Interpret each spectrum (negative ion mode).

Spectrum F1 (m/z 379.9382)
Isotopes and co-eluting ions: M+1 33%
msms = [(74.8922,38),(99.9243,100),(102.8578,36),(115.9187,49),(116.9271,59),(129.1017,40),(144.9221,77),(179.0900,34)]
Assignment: Reads as inorganic or metal-containing ion. Retention time: 2327 s. Collision energy 21.5.

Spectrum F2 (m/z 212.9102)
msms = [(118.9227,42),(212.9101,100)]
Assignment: Reads as inorganic or metal-containing ion. Retention time: 2327 s. Collision energy 21.5.

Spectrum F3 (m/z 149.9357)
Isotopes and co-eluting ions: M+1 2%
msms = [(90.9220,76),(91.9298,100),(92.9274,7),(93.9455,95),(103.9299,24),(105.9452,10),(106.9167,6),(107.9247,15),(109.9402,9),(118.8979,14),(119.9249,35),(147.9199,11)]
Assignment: Reads as inorganic or metal-containing ion. Retention time: 2327 s. Collision energy 21.5.

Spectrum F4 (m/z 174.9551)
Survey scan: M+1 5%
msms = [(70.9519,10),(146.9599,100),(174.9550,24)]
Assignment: Reads as inorganic or metal-containing ion. Retention time: 2327 s. Collision energy 21.5.

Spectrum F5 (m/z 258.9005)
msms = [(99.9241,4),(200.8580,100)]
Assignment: Reads as inorganic or metal-containing ion. A better scan would help confirm this. Retention time: 2328 s. Collision energy 21.5.

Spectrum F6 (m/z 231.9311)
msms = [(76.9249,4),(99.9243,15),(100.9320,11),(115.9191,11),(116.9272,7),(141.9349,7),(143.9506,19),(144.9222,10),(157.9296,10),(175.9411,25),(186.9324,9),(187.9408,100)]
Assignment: Reads as inorganic or metal-containing ion. Retention time: 2328 s. Collision energy 21.5.

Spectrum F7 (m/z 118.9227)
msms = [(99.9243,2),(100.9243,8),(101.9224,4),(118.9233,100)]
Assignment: Reads as inorganic or metal-containing ion. The spectrum may be mixed. Retention time: 2328 s. Collision energy 21.5.

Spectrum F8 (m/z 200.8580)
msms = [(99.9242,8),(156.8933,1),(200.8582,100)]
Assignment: Reads as inorganic or metal-containing ion. A better scan would help confirm this. Retention time: 2329 s. Collision energy 21.5.

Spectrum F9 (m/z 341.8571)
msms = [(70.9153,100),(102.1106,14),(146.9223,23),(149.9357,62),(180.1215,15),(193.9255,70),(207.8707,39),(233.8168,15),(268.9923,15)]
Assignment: Reads as inorganic or metal-containing ion. Retention time: 2329 s. Collision energy 21.5.

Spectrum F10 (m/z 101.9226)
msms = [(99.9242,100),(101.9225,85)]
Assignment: Reads as inorganic or metal-containing ion. A better scan would help confirm this. The spectrum may be mixed. Retention time: 2330 s. Collision energy 21.5.

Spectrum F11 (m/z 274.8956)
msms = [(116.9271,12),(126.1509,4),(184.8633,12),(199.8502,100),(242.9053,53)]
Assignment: Reads as inorganic or metal-containing ion. Retention time: 2330 s. Collision energy 21.5.

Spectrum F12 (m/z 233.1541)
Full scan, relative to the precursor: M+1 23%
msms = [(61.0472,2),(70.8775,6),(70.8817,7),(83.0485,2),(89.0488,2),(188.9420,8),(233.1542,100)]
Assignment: Reads as inorganic or metal-containing ion. A better scan would help confirm this. Retention time: 2330 s. Collision energy 21.5.

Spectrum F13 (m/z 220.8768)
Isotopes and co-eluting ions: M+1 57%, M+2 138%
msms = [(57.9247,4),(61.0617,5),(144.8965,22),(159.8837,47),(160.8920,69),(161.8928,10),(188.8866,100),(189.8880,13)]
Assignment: Reads as inorganic or metal-containing ion. Retention time: 2330 s. Collision energy 21.5.

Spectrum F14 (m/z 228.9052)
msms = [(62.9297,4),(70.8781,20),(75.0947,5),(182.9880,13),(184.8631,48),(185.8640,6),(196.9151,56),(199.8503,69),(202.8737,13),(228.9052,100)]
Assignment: Reads as inorganic or metal-containing ion. Retention time: 2330 s. Collision energy 21.5.

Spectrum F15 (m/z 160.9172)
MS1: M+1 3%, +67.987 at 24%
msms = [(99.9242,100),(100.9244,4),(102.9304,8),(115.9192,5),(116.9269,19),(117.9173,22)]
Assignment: Reads as inorganic or metal-containing ion. Retention time: 2331 s. Collision energy 21.5.

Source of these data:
Organism or sample type: Solanum lycopersicum
Acquired on: Thermo Q Exactive Plus Orbitrap
Study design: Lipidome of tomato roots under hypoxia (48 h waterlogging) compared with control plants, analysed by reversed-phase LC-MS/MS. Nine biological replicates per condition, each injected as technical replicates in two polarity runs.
Method: C30 reversed phase, negative mode
Treatment: control (no waterlogging)
Extract: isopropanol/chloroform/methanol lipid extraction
Strain: Moneymaker
Material: roots
Title: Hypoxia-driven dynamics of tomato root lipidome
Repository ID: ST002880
